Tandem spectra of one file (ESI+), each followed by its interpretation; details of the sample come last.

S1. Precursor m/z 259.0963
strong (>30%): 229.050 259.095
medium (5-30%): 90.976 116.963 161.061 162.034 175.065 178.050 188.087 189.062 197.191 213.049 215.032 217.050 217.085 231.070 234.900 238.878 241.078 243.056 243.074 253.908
Tentative composition C15H15O4+. It comes off at 656 s.

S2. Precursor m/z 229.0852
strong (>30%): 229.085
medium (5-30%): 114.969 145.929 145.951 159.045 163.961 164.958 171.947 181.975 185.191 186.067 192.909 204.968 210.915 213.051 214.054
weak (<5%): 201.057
Ion formula C14H13O3+; adduct and structure open. This scan alone may not settle the call. It comes off at 660 s.

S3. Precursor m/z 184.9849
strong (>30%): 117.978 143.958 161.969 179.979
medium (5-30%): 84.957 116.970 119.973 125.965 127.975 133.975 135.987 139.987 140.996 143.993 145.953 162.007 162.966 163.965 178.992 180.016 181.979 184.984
Reads as inorganic or metal-containing ion. Confidence 0.80. It comes off at 636 s.

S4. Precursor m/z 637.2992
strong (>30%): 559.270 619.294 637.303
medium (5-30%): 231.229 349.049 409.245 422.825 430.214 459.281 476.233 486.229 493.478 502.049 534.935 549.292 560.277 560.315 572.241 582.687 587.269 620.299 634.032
Tentative composition C37H41N4O6+. This scan alone may not settle the call. Confidence 0.79. It comes off at 659 s.
Peak formulas, by exact mass: 486.229 C30H32NO5+ | 559.270 C35H35N4O3+ | 587.269 C36H35N4O4+ | 619.294 C37H39N4O5+ | 637.303 C37H41N4O6+ precursor

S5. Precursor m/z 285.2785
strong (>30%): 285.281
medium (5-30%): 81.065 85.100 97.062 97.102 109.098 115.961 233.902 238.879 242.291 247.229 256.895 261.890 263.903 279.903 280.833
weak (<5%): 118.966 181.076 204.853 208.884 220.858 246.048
Tentative composition C18H37O2+. It comes off at 662 s.

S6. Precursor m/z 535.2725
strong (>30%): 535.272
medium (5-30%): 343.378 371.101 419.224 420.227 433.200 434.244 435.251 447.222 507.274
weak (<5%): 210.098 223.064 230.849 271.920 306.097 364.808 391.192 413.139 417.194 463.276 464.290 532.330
Precursor loses CO to 507.274. It comes off at 611 s.

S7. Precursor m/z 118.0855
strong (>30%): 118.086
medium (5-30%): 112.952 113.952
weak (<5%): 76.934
Tentative composition C5H12NO2+. This scan alone may not settle the call. It comes off at 640 s.

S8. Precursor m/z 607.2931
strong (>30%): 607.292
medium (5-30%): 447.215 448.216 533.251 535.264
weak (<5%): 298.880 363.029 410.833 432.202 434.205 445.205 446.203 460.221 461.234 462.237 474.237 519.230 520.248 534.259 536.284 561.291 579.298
Likely formula C36H38N4O5 ([M+H]+, ion C36H39N4O5+). This scan alone may not settle the call. Confidence 0.75. It comes off at 613 s.
Peak formulas, by exact mass: 434.205 C25H28N3O4+ | 445.205 C29H25N4O+ | 460.221 C27H30N3O4+ | 461.234 C30H29N4O+ | 462.237 C27H32N3O4+ | 474.237 C28H32N3O4+ | 520.248 C34H34NO4+ | 533.251 C33H33N4O3+ | 534.259 C35H36NO4+ | 579.298 C35H39N4O4+ | 607.292 C36H39N4O5+ precursor

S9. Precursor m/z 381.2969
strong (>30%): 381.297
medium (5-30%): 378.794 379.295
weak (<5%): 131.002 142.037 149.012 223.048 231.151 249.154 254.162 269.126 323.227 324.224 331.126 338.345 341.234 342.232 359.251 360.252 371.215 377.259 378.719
Tentative composition C21H42NaO4+. This ion alone may not settle the call. It comes off at 623 s.

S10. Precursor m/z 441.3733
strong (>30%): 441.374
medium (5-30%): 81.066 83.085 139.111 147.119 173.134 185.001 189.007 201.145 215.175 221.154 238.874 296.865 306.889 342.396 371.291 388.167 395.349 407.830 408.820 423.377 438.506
Tentative composition C30H49O2+. It comes off at 649 s.

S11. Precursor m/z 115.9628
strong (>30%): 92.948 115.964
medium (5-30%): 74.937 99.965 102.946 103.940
Reads as inorganic or metal-containing ion. Confidence 0.80. It comes off at 640 s.

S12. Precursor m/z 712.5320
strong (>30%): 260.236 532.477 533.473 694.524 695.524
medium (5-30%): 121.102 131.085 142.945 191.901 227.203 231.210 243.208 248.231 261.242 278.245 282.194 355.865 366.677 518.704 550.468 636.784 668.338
A weak lead: HexCer 34:3;O3, C40H73NO9, [M+H]+. Confidence 0.58. It comes off at 668 s.
Peak formulas, by exact mass: 121.102 C9H13+ | 131.085 C10H11+ | 231.210 C17H27+ | 243.208 C18H27+ | 260.236 C18H30N+ | 261.242 C15H33O3+ | 278.245 C18H32NO+ | 532.477 C34H62NO3+ | 550.468 C30H64NO7+ | 694.524 C40H72NO8+

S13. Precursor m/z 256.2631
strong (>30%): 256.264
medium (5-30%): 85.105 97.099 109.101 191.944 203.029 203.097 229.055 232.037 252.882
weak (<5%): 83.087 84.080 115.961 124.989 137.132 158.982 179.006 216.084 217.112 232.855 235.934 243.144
Tentative composition C16H34NO+. It comes off at 628 s.

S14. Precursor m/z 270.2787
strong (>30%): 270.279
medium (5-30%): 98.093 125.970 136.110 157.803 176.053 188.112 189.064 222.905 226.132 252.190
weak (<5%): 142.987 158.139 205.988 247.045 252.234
Tentative composition C17H36NO+. This scan alone may not settle the call. It comes off at 657 s.

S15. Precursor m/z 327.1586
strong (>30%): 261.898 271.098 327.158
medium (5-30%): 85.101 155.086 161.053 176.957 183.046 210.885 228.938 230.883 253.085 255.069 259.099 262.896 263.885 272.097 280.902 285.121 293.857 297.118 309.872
Tentative composition C20H23O4+. Some main peaks are unassigned, so the spectrum may be mixed. It comes off at 658 s.

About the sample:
Organism: Citrus sinensis
Mass spectrometer: maXis 4G
Preparation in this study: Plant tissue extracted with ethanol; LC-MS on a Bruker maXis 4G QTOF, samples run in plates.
This injection: health: Survivor; material: Budwood; hlb disease rating: 2; genotype: rootstock: Swingle; strain: Hamlin
Project: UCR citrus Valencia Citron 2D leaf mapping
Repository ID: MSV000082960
